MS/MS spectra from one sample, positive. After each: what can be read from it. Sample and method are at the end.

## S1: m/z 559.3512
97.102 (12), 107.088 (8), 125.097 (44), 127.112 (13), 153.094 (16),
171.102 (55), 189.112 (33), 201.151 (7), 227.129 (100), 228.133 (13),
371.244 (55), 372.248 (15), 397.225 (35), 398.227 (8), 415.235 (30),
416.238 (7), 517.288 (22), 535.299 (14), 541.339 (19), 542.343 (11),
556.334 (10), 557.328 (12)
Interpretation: Best ion formula, uncertain: C29H51O10+. Elutes at 7.6 min.
Assigned peaks: 97.102 = C7H13+; 107.088 = C8H11+; 125.097 = C8H13O+; 127.112 = C8H15O+; 171.102 = C9H15O3+; 189.112 = C9H17O4+; 201.151 = C11H21O3+; 227.129 = C12H19O4+; 371.244 = C20H35O6+; 397.225 = C21H33O7+; 415.235 = C21H35O8+; 541.339 = C29H49O9+ loss of H2O

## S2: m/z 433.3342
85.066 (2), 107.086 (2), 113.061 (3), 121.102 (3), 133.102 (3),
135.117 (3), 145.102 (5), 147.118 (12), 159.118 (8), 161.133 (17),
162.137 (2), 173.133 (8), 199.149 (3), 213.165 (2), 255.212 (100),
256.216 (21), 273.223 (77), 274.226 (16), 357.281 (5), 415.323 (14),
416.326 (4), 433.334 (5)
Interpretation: [M+H]+ of C27H44O4; a weak lead is Barbourgenin, CC1C2C(CC3C4CCC5CC(O)CCC5(C)C4CCC32C)OC12CCC(CO)CO2 or something close to it. Estimated probability 0.50. Elutes at 7.6 min.
Assigned peaks: 145.102 = C11H13+; 147.118 = C11H15+; 159.118 = C12H15+; 161.133 = C12H17+; 173.133 = C13H17+; 255.212 = C19H27+; 273.223 = C19H29O+; 357.281 = C24H37O2+ loss of C3H8O2; 415.323 = C27H43O3+ loss of H2O; 433.334 = C27H45O4+ precursor

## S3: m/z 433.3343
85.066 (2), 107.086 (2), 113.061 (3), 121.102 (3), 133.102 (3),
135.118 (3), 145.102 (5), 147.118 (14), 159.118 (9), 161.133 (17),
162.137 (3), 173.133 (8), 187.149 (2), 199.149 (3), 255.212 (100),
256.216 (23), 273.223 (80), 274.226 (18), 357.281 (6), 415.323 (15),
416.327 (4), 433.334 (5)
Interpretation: [M+H]+ of C27H44O4; a weak lead is Barbourgenin, CC1C2C(CC3C4CCC5CC(O)CCC5(C)C4CCC32C)OC12CCC(CO)CO2 or something close to it. Estimated probability 0.50. Elutes at 7.6 min.
Assigned peaks: 145.102 = C11H13+; 147.118 = C11H15+; 159.118 = C12H15+; 161.133 = C12H17+; 173.133 = C13H17+; 255.212 = C19H27+; 273.223 = C19H29O+; 357.281 = C24H37O2+ loss of C3H8O2; 415.323 = C27H43O3+ loss of H2O; 433.334 = C27H45O4+ precursor

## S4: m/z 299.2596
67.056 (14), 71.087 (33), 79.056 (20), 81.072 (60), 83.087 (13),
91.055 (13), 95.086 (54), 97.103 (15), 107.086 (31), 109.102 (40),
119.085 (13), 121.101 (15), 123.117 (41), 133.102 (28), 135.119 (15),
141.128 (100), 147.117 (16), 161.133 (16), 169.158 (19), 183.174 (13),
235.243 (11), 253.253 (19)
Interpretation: Tentatively 10-Oxooctadecanoic acid, CCCCCCCCC(=O)CCCCCCCCC(=O)O (C18H34O3, [M+H]+). Likely class: Fatty Acyls. Estimated probability 0.65. Elutes at 7.9 min.
Assigned peaks: 67.056 = C5H7+; 71.087 = C5H11+; 79.056 = C6H7+; 81.072 = C6H9+; 83.087 = C6H11+; 91.055 = C7H7+; 95.086 = C7H11+; 97.103 = C7H13+; 107.086 = C8H11+; 109.102 = C8H13+; 119.085 = C9H11+; 121.101 = C9H13+; 123.117 = C9H15+; 133.102 = C10H13+; 135.119 = C10H15+; 141.128 = C9H17O+; 147.117 = C11H15+; 161.133 = C12H17+; 169.158 = C11H21O+; 183.174 = C12H23O+; 235.243 = C17H31+ loss of CH2O2 + H2O; 253.253 = C17H33O+ loss of CH2O2
Ranked candidates for C18H34O3 [M+H]+: 10-Oxooctadecanoic acid, CCCCCCCCC(=O)CCCCCCCCC(=O)O (0.65); not listed (0.35)

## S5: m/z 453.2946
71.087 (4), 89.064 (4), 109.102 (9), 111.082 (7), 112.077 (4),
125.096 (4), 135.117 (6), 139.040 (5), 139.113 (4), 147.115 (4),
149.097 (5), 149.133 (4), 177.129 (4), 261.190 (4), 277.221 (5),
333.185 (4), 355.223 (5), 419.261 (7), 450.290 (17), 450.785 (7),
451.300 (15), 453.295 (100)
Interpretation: Low-mass fragments fit 109.102 C8H13+, 71.087 C5H11+. Elutes at 8.0 min.

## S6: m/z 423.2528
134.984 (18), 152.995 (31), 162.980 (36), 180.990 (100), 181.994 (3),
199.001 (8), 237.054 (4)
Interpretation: Tentatively dibutyl 2-dibutoxyphosphorylbutanedioate, CCCCOC(=O)CC(C(=O)OCCCC)P(=O)(OCCCC)OCCCC (C20H39O7P, [M+H]+). A better scan would help confirm this. Estimated probability 0.58. Elutes at 8.0 min.
Assigned peaks: 134.984 = C3H4O4P+; 152.995 = C3H6O5P+; 162.980 = C4H4O5P+; 180.990 = C4H6O6P+; 199.001 = C4H8O7P+; 237.054 = C8H14O6P+
Ranked candidates for C20H39O7P [M+H]+: dibutyl 2-dibutoxyphosphorylbutanedioate, CCCCOC(=O)CC(C(=O)OCCCC)P(=O)(OCCCC)OCCCC (0.58); not listed (0.42)

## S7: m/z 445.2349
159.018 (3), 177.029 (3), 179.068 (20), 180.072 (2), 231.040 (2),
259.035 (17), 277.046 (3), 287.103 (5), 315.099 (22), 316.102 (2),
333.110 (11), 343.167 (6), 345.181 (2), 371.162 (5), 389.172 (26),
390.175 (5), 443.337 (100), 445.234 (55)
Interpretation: Best ion formula, uncertain: C20H39NaO7P+. Elutes at 8.1 min.

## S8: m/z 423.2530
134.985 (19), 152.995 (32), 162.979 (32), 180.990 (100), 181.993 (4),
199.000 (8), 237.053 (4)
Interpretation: Tentatively dibutyl 2-dibutoxyphosphorylbutanedioate, CCCCOC(=O)CC(C(=O)OCCCC)P(=O)(OCCCC)OCCCC (C20H39O7P, [M+H]+). A better scan would help confirm this. Estimated probability 0.58. Elutes at 8.1 min.
Assigned peaks: 134.985 = C3H4O4P+; 152.995 = C3H6O5P+; 162.979 = C4H4O5P+; 180.990 = C4H6O6P+; 199.000 = C4H8O7P+; 237.053 = C8H14O6P+
Ranked candidates for C20H39O7P [M+H]+: dibutyl 2-dibutoxyphosphorylbutanedioate, CCCCOC(=O)CC(C(=O)OCCCC)P(=O)(OCCCC)OCCCC (0.58); not listed (0.42)

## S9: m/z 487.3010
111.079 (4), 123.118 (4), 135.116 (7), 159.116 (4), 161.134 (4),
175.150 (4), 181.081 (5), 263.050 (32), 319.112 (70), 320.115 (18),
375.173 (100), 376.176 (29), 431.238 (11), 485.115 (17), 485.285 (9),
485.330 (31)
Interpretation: Tentatively CC(C)(C)c1cc2c(c(C(C)(C)C)c1)OP(=O)(O)Oc1c(cc(C(C)(C)C)cc1C(C)(C)C)C2 (C29H43O4P, [M+H]+). Estimated probability 0.56. Elutes at 8.4 min.
Assigned peaks: 135.116 = C10H15+; 159.116 = C12H15+; 161.134 = C12H17+; 175.150 = C13H19+; 319.112 = C17H20O4P+; 375.173 = C21H28O4P+; 431.238 = C25H36O4P+ loss of C4H8
Ranked candidates for C29H43O4P [M+H]+: CC(C)(C)c1cc2c(c(C(C)(C)C)c1)OP(=O)(O)Oc1c(cc(C(C)(C)C)cc1C(C)(C)C)C2 (0.56); not listed (0.44)

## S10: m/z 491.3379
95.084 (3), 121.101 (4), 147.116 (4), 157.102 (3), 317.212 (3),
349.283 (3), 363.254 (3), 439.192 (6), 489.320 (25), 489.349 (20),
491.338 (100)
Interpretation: Best ion formula, uncertain: C27H48NaO6+. Elutes at 8.6 min.

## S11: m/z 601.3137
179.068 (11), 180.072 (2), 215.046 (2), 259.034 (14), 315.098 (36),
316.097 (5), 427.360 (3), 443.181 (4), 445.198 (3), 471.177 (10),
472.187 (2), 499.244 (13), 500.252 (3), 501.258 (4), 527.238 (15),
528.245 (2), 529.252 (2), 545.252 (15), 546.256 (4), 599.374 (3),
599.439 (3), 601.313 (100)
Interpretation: C28H51NaO10P+; most likely C28H51O10P as [M+Na]+. No structure assigned. A better scan would help confirm this. Estimated probability 0.77. Elutes at 8.8 min.
Assigned peaks: 179.068 = C8H12NaO3+; 427.360 = C27H48NaO2+; 443.181 = C19H33NaO8P+; 471.177 = C20H33NaO9P+; 527.238 = C24H41NaO9P+ loss of C4H10O; 545.252 = C24H43NaO10P+ loss of C4H8; 601.313 = C28H51NaO10P+ precursor

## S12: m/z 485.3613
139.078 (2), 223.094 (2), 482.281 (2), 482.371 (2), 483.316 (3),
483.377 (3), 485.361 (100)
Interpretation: The ion is C29H50NaO4+. This ion alone may not settle the call. Elutes at 8.8 min.

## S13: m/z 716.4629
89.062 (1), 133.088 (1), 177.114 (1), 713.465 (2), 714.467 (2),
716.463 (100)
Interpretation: Best ion formula, uncertain: C34H70NO12S+. Elutes at 8.8 min.

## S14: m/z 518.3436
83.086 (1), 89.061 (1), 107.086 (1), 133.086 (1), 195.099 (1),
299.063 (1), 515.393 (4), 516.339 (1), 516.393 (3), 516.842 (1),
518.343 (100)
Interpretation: Low-mass fragments fit 89.061 C4H9O2+, 83.086 C6H11+. Elutes at 9.0 min.

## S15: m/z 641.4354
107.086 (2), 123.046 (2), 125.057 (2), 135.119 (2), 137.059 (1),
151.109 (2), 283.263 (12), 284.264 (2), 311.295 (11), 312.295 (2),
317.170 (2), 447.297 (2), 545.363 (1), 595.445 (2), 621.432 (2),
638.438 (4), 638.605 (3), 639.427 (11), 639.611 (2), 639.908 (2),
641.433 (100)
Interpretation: Mass differences fit HF to 621.432. Low-mass fragments fit 135.119 C10H15+, 107.086 C8H11+. Elutes at 9.1 min.

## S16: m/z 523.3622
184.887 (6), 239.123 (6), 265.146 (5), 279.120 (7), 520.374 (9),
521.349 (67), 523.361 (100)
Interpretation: Best ion formula, uncertain: C28H52NaO7+. A better scan would help confirm this. Elutes at 9.2 min.

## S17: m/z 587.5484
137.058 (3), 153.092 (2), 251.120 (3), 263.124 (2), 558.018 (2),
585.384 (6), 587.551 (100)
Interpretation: The ion is C36H72N2NaO2+. This ion alone may not settle the call. Elutes at 9.2 min.

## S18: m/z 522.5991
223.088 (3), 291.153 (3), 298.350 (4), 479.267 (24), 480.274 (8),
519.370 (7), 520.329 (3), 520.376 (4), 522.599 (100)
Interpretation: Best ion formula, uncertain: C36H76N+. A better scan would help confirm this. Elutes at 9.4 min.

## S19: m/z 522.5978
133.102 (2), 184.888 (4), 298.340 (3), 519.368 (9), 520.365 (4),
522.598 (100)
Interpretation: Best ion formula, uncertain: C36H76N+. A better scan would help confirm this. Elutes at 9.7 min.

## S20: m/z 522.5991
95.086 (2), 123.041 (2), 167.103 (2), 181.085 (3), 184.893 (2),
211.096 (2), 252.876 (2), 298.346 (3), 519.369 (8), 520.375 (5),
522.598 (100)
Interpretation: Best ion formula, uncertain: C36H76N+. Elutes at 9.7 min.

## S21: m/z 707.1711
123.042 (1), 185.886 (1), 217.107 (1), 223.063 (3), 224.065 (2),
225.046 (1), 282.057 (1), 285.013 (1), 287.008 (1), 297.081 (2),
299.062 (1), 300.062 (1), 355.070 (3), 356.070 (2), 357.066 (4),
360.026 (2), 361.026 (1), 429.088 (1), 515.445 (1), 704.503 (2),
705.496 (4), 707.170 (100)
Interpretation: Likely siloxane background ion. A better scan would help confirm this. Estimated probability 0.93. Elutes at 10.1 min.

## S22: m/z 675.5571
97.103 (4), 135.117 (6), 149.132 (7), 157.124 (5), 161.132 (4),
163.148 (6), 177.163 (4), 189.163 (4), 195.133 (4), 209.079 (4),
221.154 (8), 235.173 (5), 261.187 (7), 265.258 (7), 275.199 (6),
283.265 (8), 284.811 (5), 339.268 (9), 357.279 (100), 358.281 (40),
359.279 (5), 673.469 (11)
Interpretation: C42H75O6+; most likely C42H74O6 as [M+H]+. No structure assigned. Likely class: Steroids and steroid derivatives. A better scan would help confirm this. Estimated probability 0.82. Elutes at 10.3 min.
Assigned peaks: 135.117 = C10H15+; 149.132 = C11H17+; 157.124 = C9H17O2+; 163.148 = C12H19+; 189.163 = C14H21+; 221.154 = C14H21O2+; 261.187 = C17H25O2+; 275.199 = C18H27O2+; 283.265 = C18H35O2+; 339.268 = C24H35O+; 357.279 = C24H37O2+; 359.279 = C20H39O5+
Ranked candidates for C42H74O6 [M+H]+: CCCCCCC(O)CCCCCCCCCCC(=O)OC1CCC2(C)C(CCC3C2CC(O)C2(C)C(C(C)CCC(=O)O)CCC32)C1 (in silico) (0.07); CCCCCCC(O)CCCCCCCCCCC(=O)OC1CCC2(C)C(C1)CC(O)C1C2CCC2(C)C(C(C)CCC(=O)O)CCC12 (in silico) (0.05); not listed (0.88)

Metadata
Organism or sample type: Homo sapiens
Mass spectrometer: maXis
Preparation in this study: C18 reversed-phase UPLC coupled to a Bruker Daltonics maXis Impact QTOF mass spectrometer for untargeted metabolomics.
This injection: method: C18 RP-UPLC, Bruker maXis Impact
Project: ONR Fecal match - ONR Plasma match
Tags: human feces, human plasma
